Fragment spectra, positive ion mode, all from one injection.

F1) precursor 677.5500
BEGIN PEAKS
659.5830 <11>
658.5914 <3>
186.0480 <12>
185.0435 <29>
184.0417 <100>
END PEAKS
Tentative composition C37H76N2O6P+. The selected precursor is its M+2 isotope peak. Observed at 15.9 min.

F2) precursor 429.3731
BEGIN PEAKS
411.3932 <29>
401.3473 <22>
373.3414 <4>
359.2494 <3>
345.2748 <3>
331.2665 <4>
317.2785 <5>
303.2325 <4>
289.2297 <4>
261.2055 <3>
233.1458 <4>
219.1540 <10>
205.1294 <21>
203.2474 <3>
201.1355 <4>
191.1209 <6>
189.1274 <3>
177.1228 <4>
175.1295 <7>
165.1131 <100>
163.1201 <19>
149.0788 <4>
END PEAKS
Composition C29H49O2+; not identified further. This scan alone may not settle the call. Much of the strong signal is not assigned to this ion. Observed at 16.0 min.

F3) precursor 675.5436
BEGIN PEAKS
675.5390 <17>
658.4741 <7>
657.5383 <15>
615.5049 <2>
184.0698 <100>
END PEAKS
Composition C37H76N2O6P+; not identified further. Observed at 16.2 min.

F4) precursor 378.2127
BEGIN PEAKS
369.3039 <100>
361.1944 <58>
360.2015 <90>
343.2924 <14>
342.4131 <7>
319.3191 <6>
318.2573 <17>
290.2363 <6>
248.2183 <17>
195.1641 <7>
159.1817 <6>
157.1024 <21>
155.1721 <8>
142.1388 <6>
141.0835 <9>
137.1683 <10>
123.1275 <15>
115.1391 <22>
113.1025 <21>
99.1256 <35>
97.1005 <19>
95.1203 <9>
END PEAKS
Tentative composition C17H32NO8+. This scan alone may not settle the call. Observed at 16.4 min.

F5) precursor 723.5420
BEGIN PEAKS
723.5470 <2> <precursor>
664.4689 <32> <C36H68NNaO6P+>
540.4765 <100>
518.4948 <3>
500.4839 <3>
146.9822 <13> <C2H5NaO4P+>
END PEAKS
Tentatively the lipid SM 34:2;O2 (C39H77N2O6P, [M+Na]+). Observed at 16.5 min.

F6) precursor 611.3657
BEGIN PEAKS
555.3040 <24> <C36H44O3P+>
499.2410 <100> <C32H36O3P+>
443.1782 <13> <C28H28O3P+>
END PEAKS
Tentative composition C40H52O3P+. Likely class: Benzene and substituted derivatives. Observed at 16.5 min.
Possible structures for C40H51O3P [M+H]+ (probability): CC(C)(C)c1ccc(OP(Oc2ccc(-c3ccccc3)cc2)Oc2ccc(C(C)(C)C)cc2C(C)(C)C)c(C(C)(C)C)c1 (in silico), p=0.10; something else, p=0.90

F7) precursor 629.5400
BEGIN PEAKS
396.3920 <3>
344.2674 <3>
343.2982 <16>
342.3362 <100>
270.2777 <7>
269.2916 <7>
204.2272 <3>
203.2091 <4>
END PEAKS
Tentative composition C41H71O4+. The selected precursor is its M+2 isotope peak. Observed at 17.0 min.

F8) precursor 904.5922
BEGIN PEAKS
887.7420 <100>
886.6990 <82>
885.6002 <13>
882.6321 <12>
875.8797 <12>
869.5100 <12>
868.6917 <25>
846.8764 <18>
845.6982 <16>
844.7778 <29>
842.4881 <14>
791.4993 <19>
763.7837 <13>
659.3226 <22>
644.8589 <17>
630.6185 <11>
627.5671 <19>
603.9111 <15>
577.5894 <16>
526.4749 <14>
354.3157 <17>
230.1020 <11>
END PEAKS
Tentative composition C47H87NO13P+. Much of the strong signal is not assigned to this ion. Observed at 17.1 min.

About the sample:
Acquired on: LTQ Velos ETD
Run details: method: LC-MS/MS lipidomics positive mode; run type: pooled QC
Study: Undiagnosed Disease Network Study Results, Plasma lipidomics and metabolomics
